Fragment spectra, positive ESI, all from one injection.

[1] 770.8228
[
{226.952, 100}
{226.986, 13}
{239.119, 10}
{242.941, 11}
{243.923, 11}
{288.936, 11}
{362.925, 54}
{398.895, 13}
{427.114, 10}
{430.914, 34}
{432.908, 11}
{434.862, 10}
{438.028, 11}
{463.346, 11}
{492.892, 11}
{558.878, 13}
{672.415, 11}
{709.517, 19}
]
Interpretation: Likely salt cluster ion: C8H13O23S2Na10+. This scan alone may not settle the call. Confidence 0.78. Elutes at 13.2 min.

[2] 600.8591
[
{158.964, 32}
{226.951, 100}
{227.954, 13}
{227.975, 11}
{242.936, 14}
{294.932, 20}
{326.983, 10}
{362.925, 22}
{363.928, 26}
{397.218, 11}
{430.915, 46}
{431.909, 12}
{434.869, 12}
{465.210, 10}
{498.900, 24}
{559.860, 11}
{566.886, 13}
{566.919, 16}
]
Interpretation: Likely inorganic or metal-containing ion. This scan alone may not settle the call. Confidence 0.55. Elutes at 12.6 min.

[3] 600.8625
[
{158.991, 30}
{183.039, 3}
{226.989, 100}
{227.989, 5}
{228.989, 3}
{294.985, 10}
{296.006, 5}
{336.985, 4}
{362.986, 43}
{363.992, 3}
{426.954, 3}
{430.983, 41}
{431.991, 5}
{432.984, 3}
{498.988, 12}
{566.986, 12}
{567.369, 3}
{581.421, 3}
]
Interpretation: Likely inorganic or metal-containing ion. This scan alone may not settle the call. Confidence 0.75. Elutes at 13.1 min.

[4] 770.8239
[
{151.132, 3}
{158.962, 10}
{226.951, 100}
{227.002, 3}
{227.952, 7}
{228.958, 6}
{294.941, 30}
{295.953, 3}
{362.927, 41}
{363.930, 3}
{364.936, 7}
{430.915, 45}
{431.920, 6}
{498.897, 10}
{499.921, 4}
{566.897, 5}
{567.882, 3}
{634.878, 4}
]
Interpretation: Likely salt cluster ion: C8H13O23S2Na10+. Confidence 0.84. Elutes at 12.7 min.

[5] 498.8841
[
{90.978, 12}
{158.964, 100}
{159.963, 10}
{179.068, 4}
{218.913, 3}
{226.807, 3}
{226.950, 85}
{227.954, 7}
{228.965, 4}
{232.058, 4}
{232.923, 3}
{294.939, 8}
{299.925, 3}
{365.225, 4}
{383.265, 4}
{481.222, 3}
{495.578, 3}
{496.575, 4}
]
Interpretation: Likely inorganic or metal-containing ion. Confidence 0.80. Elutes at 12.6 min.

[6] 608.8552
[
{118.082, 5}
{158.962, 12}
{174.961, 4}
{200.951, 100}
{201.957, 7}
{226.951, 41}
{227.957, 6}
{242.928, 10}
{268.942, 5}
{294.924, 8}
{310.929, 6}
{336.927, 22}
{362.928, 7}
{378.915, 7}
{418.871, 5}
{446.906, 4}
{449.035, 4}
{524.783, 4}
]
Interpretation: Likely inorganic or metal-containing ion. This scan alone may not settle the call. Confidence 0.77. Elutes at 13.2 min.

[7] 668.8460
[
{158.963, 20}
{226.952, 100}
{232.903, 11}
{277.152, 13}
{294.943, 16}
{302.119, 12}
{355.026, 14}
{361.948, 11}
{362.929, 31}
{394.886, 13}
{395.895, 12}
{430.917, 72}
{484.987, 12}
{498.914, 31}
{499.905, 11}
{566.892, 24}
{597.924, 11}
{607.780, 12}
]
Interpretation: Likely inorganic or metal-containing ion. This scan alone may not settle the call. Confidence 0.59. Elutes at 12.8 min.

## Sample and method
Organism: Acropora yongei
Instrument: maXis
Method: C18 UPLC, positive ESI, maXis Q-TOF
Material: coral tissue extract
Extract: 70% methanol
Study: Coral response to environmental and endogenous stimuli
